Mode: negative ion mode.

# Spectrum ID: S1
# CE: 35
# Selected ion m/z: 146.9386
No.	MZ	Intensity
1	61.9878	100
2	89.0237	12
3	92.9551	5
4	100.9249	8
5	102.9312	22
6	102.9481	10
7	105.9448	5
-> No formula scored well. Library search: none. The spectrum may be mixed. Elutes at 12.7 min.

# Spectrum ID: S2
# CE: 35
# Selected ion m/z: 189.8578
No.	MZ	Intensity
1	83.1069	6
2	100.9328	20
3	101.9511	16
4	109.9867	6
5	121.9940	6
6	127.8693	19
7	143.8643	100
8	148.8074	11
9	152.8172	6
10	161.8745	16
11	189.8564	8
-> Reads as inorganic or metal-containing ion. (p = 0.80). Elutes at 13.9 min.

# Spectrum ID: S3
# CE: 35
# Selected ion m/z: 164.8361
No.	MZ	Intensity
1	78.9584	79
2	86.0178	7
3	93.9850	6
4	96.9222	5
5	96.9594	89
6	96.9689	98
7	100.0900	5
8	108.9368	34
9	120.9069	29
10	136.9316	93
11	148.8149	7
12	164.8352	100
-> Reads as inorganic or metal-containing ion. (p = 0.80) The spectrum may be mixed. Elutes at 13.1 min.

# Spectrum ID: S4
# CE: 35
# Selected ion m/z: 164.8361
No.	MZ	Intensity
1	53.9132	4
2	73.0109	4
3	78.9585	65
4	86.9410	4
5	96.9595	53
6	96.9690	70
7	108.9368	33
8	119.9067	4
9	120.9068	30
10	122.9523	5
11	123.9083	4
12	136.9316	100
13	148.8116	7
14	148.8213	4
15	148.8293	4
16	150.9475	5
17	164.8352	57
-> Reads as inorganic or metal-containing ion. (p = 0.80) The spectrum may be mixed. Elutes at 12.7 min.

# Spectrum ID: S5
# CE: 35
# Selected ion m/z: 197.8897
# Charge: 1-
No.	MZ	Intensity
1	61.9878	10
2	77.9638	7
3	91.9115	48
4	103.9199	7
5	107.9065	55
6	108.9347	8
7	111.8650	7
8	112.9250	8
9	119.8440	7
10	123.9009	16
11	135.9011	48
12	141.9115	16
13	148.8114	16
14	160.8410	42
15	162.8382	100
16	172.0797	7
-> Reads as inorganic or metal-containing ion. (p = 0.80) The spectrum may be mixed. Elutes at 13.7 min.

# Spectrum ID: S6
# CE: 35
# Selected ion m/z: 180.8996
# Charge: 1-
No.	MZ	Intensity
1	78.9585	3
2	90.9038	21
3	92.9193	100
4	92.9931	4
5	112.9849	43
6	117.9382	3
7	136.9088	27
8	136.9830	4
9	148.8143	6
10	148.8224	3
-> Reads as inorganic or metal-containing ion. (p = 0.80). Elutes at 13.3 min.

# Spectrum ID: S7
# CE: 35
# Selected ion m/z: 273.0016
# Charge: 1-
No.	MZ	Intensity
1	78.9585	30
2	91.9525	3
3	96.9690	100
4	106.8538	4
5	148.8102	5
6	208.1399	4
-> Neutral losses: C6H8O6 to 96.9690. Best ion formula, uncertain: C6H10O10P-. (p = 0.65). Elutes at 14.0 min.
Chance of each structure for C6H11O10P [M-H]-: glucuronic acid 1-phosphate, O=C(O)C1OC(OP(=O)(O)O)C(O)C(O)C1O (0.22); 4,5,6-trihydroxy-2-oxo-3-phosphonooxyhexanoic acid, O=C(O)C(=O)C(OP(=O)(O)O)C(O)C(O)CO (0.05); none of these (0.73)

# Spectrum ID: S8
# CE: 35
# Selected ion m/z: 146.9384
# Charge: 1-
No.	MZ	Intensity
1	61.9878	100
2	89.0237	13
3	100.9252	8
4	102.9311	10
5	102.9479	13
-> No formula scored well. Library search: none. The spectrum may be mixed. Elutes at 13.6 min.

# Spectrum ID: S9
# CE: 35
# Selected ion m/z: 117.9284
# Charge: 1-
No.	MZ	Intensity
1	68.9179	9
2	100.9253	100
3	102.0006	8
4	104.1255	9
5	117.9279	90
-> Reads as inorganic or metal-containing ion. (p = 0.65). Elutes at 13.9 min.

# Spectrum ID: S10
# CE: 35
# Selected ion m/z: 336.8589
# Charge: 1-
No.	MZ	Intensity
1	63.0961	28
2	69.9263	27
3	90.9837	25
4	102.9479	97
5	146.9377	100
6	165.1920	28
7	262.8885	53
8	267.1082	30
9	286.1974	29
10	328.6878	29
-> Reads as inorganic or metal-containing ion. (p = 0.65). Elutes at 13.7 min.

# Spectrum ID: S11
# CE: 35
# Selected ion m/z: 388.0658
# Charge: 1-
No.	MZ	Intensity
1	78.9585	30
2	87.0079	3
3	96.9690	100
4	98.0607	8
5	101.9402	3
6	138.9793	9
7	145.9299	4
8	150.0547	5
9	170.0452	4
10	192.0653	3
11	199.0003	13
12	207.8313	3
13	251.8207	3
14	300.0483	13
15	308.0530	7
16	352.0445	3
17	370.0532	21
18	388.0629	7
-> Neutral losses: H2O to 370.0532. [M-H]- of C11H20NO12P; best candidate, uncertain: 5-N-Acetyl-9-O-phospho-neuraminic acid, CC(=O)NC1C(O)CC(O)(C(=O)O)OC1C(O)C(O)COP(=O)(O)O. Class: Organooxygen compounds. (p = 0.68). Elutes at 13.0 min.
Chance of each structure for C11H20NO12P [M-H]-: 5-N-Acetyl-9-O-phospho-neuraminic acid, CC(=O)NC1C(O)CC(O)(C(=O)O)OC1C(O)C(O)COP(=O)(O)O (0.68); CC(=O)NC(C(O)CC(=O)C(=O)O)C(O)C(O)C(O)COP(=O)(O)O (0.14); none of these (0.18)

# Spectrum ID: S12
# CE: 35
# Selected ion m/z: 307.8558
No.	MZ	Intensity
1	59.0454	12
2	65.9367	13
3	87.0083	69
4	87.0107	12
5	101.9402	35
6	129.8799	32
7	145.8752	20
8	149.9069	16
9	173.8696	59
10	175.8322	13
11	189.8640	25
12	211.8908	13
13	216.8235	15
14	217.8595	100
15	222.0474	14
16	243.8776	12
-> Reads as inorganic or metal-containing ion. (p = 0.80) The spectrum may be mixed. Elutes at 13.9 min.

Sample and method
Source: Homo sapiens
Instrument: Thermo Fusion Tribrid Orbitrap
Preparation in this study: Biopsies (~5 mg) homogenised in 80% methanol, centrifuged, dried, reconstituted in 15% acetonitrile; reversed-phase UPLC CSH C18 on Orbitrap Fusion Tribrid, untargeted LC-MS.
Sample: clinical group: non-IBD control; treatment: none (non-IBD control); material: colon biopsy; sample source: Biopsy; chromatography: Reversed phase; ACQUITY UPLC CSH C18 (100 x 1 mm, 1.7 um)
Project: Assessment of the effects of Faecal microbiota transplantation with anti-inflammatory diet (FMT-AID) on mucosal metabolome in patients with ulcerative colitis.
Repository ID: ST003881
